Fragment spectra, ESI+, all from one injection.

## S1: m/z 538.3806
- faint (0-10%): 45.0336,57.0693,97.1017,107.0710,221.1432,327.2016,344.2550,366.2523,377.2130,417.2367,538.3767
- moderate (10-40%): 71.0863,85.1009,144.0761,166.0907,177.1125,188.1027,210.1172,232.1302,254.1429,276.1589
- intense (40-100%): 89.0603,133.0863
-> Fragments with one fitting formula: 144.0761 C5H10N3O2+, 133.0863 C6H13O3+, 97.1017 C7H13+, 89.0603 C4H9O2+, 85.1009 C6H13+, 57.0693 C4H9+, 45.0336 C2H5O+. Often a marker: 133.0863 (polyethylene glycol unit), 89.0603 (polyethylene glycol unit); isomers are possible. Eluted at 11.8 min.

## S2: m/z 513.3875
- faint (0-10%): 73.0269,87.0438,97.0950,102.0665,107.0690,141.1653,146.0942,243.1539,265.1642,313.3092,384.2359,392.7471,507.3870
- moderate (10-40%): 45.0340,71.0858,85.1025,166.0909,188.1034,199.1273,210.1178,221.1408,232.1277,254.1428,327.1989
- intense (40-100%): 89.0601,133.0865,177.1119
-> Fragments with one fitting formula: 133.0865 C6H13O3+, 102.0665 C3H8N3O+, 89.0601 C4H9O2+, 87.0438 C4H7O2+, 71.0858 C5H11+, 45.0340 C2H5O+. Often a marker: 133.0865 (polyethylene glycol unit), 89.0601 (polyethylene glycol unit); isomers are possible. Eluted at 11.8 min.

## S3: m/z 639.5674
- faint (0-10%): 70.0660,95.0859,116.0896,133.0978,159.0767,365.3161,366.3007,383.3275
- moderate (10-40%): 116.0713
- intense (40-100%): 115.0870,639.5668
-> Likely formula C38H74N2O5 ([M+H]+, ion C38H75N2O5+). (p = 0.99). Eluted at 11.9 min.
Peak assignments: 639.5668 precursor; 366.3007 C22H40NO3+; 133.0978 C5H13N2O2+; 116.0713 C5H10NO2+; 115.0870 C5H11N2O+; 70.0660 C4H8N+
Structure candidates for C38H74N2O5 [M+H]+, most likely first: CCCCCCCCCCCCCCCCC(=O)OC(CCCCCCCCCCCCC)CC(=O)NC(CCCN)C(=O)O (in silico): 8%; CCCCCCCCCCCCCCCCC(=O)OC(CCCCCCCC)CCCCCCC(=O)NC(CCCN)C(=O)O: 3%; CC(C)CCCCCCCCCCCCCC(=O)OC(CCCCCCCCCCC(C)C)CC(=O)NC(CCCN)C(=O)O (in silico): 3%; none of these: 86%

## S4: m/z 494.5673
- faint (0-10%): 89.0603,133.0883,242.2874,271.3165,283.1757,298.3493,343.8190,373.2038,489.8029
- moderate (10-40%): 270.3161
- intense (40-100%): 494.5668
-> Ion formula C34H72N+; adduct and structure open. This scan alone may not settle the call. Eluted at 12.0 min.

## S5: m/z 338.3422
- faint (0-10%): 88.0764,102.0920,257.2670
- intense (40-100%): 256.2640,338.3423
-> Likely N-cyclohexylhexadecanamide, CCCCCCCCCCCCCCCC(=O)NC1CCCCC1 or a close isomer (C22H43NO, [M+H]+). Likely class: Fatty Acyls. (p = 0.75). Eluted at 12.1 min.
Peak assignments: 338.3423 precursor; 256.2640 C16H34NO+ (loss of C6H10); 102.0920 C5H12NO+; 88.0764 C4H10NO+
Structure candidates for C22H43NO [M+H]+, most likely first: N-cyclohexylhexadecanamide, CCCCCCCCCCCCCCCC(=O)NC1CCCCC1: 75%; none of these: 25%

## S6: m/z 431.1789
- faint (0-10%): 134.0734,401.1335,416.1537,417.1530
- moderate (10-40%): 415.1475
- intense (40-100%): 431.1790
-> Tentatively CC(C)(C)c1ccc2oc(-c3ccc(-c4nc5cc(C(C)(C)C)ccc5o4)s3)nc2c1 (C26H26N2O2S, [M+H]+). (p = 0.59). Eluted at 12.3 min.
Peak assignments: 431.1790 precursor; 415.1475 C25H23N2O2S+ (loss of CH4)
Structure candidates for C26H26N2O2S [M+H]+, most likely first: CC(C)(C)c1ccc2oc(-c3ccc(-c4nc5cc(C(C)(C)C)ccc5o4)s3)nc2c1: 59%; CC1(C)CCN2CCC(C)(C)c3c2c1cc1cc(-c2nc4ccccc4s2)c(=O)oc31: 5%; none of these: 36%

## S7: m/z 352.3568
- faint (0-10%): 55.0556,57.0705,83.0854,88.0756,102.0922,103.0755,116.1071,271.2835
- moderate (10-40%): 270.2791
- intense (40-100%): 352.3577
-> [M+H]+ of C23H45NO; a weak lead is N-cyclohexylheptadecanamide, CCCCCCCCCCCCCCCCC(=O)NC1CCCCC1 or something close to it. (p = 0.68). Eluted at 12.4 min.
Peak assignments: 352.3577 precursor; 270.2791 C17H36NO+ (loss of C6H10); 102.0922 C5H12NO+; 88.0756 C4H10NO+; 83.0854 C6H11+; 57.0705 C4H9+
Structure candidates for C23H45NO [M+H]+, most likely first: N-cyclohexylheptadecanamide, CCCCCCCCCCCCCCCCC(=O)NC1CCCCC1: 68%; none of these: 32%

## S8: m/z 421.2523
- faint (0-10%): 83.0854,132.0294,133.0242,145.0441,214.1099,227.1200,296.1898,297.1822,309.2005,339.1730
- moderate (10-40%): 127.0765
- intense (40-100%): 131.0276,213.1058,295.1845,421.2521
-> Formula candidates: C23H37N2O3S+, score 0.11. Eluted at 12.4 min.

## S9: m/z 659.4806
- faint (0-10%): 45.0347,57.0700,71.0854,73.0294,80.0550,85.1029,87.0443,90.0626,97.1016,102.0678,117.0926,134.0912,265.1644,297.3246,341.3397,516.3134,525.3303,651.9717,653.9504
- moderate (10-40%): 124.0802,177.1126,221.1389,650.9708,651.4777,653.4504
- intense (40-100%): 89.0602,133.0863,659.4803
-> Fragments with one fitting formula: 133.0863 C6H13O3+, 97.1016 C7H13+, 89.0602 C4H9O2+, 87.0443 C4H7O2+. Often a marker: 133.0863 (polyethylene glycol unit), 89.0602 (polyethylene glycol unit); isomers are possible. Eluted at 12.6 min.

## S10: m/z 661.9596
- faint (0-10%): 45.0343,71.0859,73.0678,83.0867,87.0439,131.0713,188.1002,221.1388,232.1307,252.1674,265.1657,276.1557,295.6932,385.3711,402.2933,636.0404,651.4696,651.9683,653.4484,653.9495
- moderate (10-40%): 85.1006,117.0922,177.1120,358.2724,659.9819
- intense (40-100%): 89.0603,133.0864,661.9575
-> Fragments with one fitting formula: 133.0864 C6H13O3+, 89.0603 C4H9O2+, 87.0439 C4H7O2+, 85.1006 C6H13+, 71.0859 C5H11+. Often a marker: 133.0864 (polyethylene glycol unit), 89.0603 (polyethylene glycol unit); isomers are possible. Eluted at 12.6 min.

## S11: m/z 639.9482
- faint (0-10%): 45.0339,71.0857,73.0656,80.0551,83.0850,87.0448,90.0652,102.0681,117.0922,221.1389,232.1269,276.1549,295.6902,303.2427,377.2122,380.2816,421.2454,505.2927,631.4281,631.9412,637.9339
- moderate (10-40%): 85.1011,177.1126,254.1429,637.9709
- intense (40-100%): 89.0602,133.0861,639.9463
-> Fragments with one fitting formula: 133.0861 C6H13O3+, 89.0602 C4H9O2+, 85.1011 C6H13+, 83.0850 C6H11+, 45.0339 C2H5O+. Often a marker: 133.0861 (polyethylene glycol unit), 89.0602 (polyethylene glycol unit); isomers are possible. Eluted at 12.6 min.

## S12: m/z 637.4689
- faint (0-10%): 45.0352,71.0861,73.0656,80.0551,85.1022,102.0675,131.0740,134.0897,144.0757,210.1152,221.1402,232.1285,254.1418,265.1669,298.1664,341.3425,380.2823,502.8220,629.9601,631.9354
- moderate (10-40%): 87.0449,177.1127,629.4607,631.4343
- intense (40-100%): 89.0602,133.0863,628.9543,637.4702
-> Fragments with one fitting formula: 133.0863 C6H13O3+, 89.0602 C4H9O2+, 71.0861 C5H11+. Often a marker: 133.0863 (polyethylene glycol unit), 89.0602 (polyethylene glycol unit); isomers are possible. Eluted at 12.6 min.

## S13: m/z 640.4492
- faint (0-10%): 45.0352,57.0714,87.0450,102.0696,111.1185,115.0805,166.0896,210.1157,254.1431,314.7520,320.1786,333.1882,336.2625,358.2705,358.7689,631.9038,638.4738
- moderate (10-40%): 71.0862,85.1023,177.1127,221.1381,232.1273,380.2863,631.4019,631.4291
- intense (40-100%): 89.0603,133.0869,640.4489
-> Fragments with one fitting formula: 89.0603 C4H9O2+, 71.0862 C5H11+. Often a marker: 89.0603 (polyethylene glycol unit); isomers are possible. Eluted at 12.6 min.

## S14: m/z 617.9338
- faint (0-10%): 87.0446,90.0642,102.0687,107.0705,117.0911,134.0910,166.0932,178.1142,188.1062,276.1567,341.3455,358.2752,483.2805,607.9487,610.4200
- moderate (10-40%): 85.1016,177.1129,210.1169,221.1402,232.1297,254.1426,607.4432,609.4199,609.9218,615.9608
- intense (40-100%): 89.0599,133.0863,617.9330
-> Fragments with one fitting formula: 133.0863 C6H13O3+, 117.0911 C6H13O2+, 107.0705 C4H11O3+, 89.0599 C4H9O2+, 87.0446 C4H7O2+, 85.1016 C6H13+. Often a marker: 133.0863 (polyethylene glycol unit), 89.0599 (polyethylene glycol unit); isomers are possible. Eluted at 12.6 min.

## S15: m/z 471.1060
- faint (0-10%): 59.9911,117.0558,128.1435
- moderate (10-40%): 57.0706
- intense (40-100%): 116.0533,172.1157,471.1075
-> Reads as aluminium adduct ion (AlC17H25O12Na+). (p = 0.61). Eluted at 12.6 min.

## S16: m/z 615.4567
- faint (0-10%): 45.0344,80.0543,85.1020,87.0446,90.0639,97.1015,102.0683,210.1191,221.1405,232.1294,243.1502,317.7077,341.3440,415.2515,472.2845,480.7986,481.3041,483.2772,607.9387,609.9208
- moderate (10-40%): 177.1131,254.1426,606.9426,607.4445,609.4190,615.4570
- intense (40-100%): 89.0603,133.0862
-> Fragments with one fitting formula: 133.0862 C6H13O3+, 97.1015 C7H13+, 89.0603 C4H9O2+, 87.0446 C4H7O2+. Often a marker: 133.0862 (polyethylene glycol unit), 89.0603 (polyethylene glycol unit); isomers are possible. Eluted at 12.6 min.

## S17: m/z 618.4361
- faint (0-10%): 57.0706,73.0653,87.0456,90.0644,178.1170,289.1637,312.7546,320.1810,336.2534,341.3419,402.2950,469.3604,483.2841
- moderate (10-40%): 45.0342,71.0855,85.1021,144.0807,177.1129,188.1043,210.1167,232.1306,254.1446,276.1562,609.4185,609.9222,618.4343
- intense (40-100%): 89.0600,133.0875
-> Fragments with one fitting formula: 144.0807 C10H10N+, 89.0600 C4H9O2+, 73.0653 C4H9O+, 71.0855 C5H11+. Often a marker: 89.0600 (polyethylene glycol unit); isomers are possible. Eluted at 12.6 min.

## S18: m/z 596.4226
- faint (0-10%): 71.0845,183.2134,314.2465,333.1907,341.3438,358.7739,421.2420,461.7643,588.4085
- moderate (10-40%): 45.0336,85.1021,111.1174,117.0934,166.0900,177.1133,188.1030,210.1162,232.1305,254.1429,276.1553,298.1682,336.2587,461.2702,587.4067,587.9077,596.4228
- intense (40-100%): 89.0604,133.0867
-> Fragments with one fitting formula: 111.1174 C8H15+, 45.0336 C2H5O+. Eluted at 12.7 min.

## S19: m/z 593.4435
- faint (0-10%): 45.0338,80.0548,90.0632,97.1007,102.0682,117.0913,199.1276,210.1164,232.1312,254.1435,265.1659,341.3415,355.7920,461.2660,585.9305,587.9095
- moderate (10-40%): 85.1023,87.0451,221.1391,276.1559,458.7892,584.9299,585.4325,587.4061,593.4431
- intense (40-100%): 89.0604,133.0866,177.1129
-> Fragments with one fitting formula: 117.0913 C6H13O2+, 97.1007 C7H13+, 45.0338 C2H5O+. Eluted at 12.7 min.

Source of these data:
Organism or sample type: Streptomyces coelicolor
MS platform: ESI-qQTOF Impact II
Genotype: host without cluster
Method: positive mode LC-MS/MS
Strain: M1146
Extract: ethyl acetate crude extract
Medium: A1 medium
Project: Streptomyces sp. BRA-346 HeterologousExpression
Keywords: Marine Bacteria, Heterologous Expression, Epoxyketone peptides, Proteasome inhibitors, Metabolomics, NP3_MS_Workflow
